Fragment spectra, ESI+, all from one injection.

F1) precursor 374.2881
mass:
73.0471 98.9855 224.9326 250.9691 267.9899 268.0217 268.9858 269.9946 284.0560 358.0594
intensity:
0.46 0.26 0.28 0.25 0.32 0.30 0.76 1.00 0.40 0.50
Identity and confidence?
No confident formula. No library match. It comes off at 27.8 min.

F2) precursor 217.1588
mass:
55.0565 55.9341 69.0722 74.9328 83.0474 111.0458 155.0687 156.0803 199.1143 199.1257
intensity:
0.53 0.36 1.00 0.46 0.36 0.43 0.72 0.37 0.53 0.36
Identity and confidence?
No confident formula. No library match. It comes off at 28.1 min.

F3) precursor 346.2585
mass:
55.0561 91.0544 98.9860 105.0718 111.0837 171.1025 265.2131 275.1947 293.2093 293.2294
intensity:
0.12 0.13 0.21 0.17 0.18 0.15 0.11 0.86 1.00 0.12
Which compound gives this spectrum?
Best ion formula, uncertain: C18H36NO5+. Some main peaks are unassigned, so the spectrum may be mixed. It comes off at 27.9 min.

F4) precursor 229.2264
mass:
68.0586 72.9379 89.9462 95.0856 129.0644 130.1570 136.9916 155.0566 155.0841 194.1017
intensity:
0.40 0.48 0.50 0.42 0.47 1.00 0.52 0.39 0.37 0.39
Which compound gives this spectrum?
No confident formula. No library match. It comes off at 28.1 min.

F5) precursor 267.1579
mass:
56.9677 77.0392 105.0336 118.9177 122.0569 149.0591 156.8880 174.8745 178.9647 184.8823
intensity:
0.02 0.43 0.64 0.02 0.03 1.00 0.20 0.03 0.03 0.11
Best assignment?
[M+H]+ of C15H22O4, probably 2-(2-butoxyethoxy)ethyl benzoate, CCCCOCCOCCOC(=O)c1ccccc1. Likely class: Benzene and substituted derivatives. (p = 0.72). It comes off at 28.1 min.
Annotated peaks: 77.0392: C6H5+ phenyl | 105.0336: C7H5O+ benzoyl | 149.0591: C9H9O2+
Structure candidates for C15H22O4 [M+H]+, most likely first: 2-(2-butoxyethoxy)ethyl benzoate, CCCCOCCOCCOC(=O)c1ccccc1, p=0.72 | not listed, p=0.28

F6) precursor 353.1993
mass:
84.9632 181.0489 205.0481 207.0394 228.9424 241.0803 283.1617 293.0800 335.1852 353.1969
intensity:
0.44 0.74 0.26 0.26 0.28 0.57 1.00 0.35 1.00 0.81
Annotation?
No confident formula. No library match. It comes off at 28.0 min.

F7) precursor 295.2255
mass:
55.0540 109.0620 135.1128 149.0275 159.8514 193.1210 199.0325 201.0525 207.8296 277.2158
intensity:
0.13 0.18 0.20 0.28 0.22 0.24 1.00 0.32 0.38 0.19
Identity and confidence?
Best ion formula, uncertain: C18H31O3+. This spectrum alone may not be enough to confirm it. Some main peaks are unassigned, so the spectrum may be mixed. It comes off at 28.2 min.

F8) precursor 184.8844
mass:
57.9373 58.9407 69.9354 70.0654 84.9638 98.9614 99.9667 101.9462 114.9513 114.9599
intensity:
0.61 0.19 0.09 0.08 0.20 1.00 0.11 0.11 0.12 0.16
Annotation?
Reads as inorganic or metal-containing ion. (p = 0.80). It comes off at 28.2 min.

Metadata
Source given for the study: vinegar
Instrument: Agilent 5977B,  TripleTOF5600
This injection: material: commercial vinegar
Project: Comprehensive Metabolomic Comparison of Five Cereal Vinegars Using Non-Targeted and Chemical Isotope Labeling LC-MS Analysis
Tags: GC-MS, LC-MS
